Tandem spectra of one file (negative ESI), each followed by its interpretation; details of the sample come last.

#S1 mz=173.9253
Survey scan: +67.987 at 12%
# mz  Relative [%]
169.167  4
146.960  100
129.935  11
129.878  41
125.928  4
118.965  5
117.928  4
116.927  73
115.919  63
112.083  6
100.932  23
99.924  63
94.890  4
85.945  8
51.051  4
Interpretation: Likely inorganic or metal-containing ion. RT 7.3 min. CE 21.5.

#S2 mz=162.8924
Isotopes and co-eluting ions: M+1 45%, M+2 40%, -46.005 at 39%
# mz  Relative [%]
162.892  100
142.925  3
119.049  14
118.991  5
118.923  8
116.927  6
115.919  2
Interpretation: Likely inorganic or metal-containing ion. This scan alone may not settle the call. RT 7.3 min. CE 21.5.

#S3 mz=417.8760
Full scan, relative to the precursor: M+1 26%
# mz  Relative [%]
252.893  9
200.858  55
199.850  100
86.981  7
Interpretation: Likely inorganic or metal-containing ion. RT 7.3 min. CE 21.5.

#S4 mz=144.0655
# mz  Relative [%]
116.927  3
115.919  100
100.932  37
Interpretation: Likely inorganic or metal-containing ion. RT 7.3 min. CE 21.5.

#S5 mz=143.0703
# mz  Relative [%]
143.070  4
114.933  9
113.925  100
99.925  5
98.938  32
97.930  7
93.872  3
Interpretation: Likely inorganic or metal-containing ion. The spectrum may be mixed. RT 7.4 min. CE 21.5.

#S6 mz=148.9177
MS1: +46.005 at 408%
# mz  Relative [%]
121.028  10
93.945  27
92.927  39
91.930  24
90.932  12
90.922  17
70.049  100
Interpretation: Likely inorganic or metal-containing ion. RT 7.4 min. CE 21.5.

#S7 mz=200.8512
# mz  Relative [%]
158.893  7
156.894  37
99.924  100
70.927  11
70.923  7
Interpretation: Likely inorganic or metal-containing ion. This scan alone may not settle the call. The spectrum may be mixed. RT 7.4 min. CE 21.5.

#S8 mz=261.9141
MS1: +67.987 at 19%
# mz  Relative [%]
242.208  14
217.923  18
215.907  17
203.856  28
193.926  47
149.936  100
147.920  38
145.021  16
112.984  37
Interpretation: Likely inorganic or metal-containing ion. RT 7.4 min. CE 21.5.

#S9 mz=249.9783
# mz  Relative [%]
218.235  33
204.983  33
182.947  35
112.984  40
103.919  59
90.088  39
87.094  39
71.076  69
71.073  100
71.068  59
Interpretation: Likely inorganic or metal-containing ion. This scan alone may not settle the call. The spectrum may be mixed. RT 7.4 min. CE 21.5.

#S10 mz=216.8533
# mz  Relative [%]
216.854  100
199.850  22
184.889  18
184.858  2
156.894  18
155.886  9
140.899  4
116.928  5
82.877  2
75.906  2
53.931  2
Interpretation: Likely inorganic or metal-containing ion. RT 7.4 min. CE 21.5.

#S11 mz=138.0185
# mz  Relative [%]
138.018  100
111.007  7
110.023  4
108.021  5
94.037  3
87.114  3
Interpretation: Likely inorganic or metal-containing ion. This scan alone may not settle the call. RT 7.4 min. CE 21.5.

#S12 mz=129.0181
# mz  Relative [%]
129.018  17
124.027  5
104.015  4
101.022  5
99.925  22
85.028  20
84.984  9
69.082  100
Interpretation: Likely inorganic or metal-containing ion. This scan alone may not settle the call. The spectrum may be mixed. RT 7.4 min. CE 21.5.

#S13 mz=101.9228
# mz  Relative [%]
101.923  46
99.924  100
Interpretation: Likely inorganic or metal-containing ion. This scan alone may not settle the call. The spectrum may be mixed. RT 7.4 min. CE 21.5.

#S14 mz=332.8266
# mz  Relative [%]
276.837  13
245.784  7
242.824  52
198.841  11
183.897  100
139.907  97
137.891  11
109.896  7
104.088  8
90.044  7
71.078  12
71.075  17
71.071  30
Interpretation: Likely inorganic or metal-containing ion. RT 7.4 min. CE 21.5.

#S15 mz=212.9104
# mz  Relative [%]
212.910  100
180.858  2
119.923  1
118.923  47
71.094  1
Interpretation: Likely inorganic or metal-containing ion. RT 7.4 min. CE 21.5.

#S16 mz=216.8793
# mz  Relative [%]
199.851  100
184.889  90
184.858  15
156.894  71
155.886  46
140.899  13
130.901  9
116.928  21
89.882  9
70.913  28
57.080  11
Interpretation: Likely inorganic or metal-containing ion. The spectrum may be mixed. RT 7.4 min. CE 21.5.

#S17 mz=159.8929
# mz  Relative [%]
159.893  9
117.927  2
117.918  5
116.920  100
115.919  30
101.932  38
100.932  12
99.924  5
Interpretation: Likely inorganic or metal-containing ion. The spectrum may be mixed. RT 7.4 min. CE 21.5.

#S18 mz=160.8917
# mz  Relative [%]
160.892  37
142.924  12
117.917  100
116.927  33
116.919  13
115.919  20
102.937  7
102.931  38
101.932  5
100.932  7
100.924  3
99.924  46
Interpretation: Likely inorganic or metal-containing ion. The spectrum may be mixed. RT 7.4 min. CE 21.5.

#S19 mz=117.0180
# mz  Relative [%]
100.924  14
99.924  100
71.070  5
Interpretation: Likely inorganic or metal-containing ion. This scan alone may not settle the call. The spectrum may be mixed. RT 7.5 min. CE 21.5.

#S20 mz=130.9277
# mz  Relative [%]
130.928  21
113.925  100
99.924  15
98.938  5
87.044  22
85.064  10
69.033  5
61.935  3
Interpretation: Likely inorganic or metal-containing ion. RT 7.5 min. CE 21.5.

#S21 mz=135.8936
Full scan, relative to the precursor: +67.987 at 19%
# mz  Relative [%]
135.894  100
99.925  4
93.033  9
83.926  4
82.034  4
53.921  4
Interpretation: Likely inorganic or metal-containing ion. This scan alone may not settle the call. RT 7.5 min. CE 21.5.

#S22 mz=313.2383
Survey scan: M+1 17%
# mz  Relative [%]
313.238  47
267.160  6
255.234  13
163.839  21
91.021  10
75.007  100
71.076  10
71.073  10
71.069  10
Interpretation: C18H33O4-; most likely C18H34O4 as [M-H]-. No structure assigned. Much of the strong signal is not assigned to this ion. RT 7.5 min. CE 21.5.

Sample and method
Sample origin: Solanum lycopersicum
Instrument: Thermo Q Exactive Plus Orbitrap
Study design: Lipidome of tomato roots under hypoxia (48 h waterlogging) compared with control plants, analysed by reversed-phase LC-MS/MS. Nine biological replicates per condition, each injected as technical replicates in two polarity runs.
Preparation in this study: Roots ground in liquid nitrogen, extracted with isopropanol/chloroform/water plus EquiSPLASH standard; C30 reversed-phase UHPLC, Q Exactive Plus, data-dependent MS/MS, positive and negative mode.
Run details: material: roots; method: C30 reversed phase, negative mode; strain: Moneymaker; extract: isopropanol/chloroform/methanol lipid extraction; treatment: control (no waterlogging)
Data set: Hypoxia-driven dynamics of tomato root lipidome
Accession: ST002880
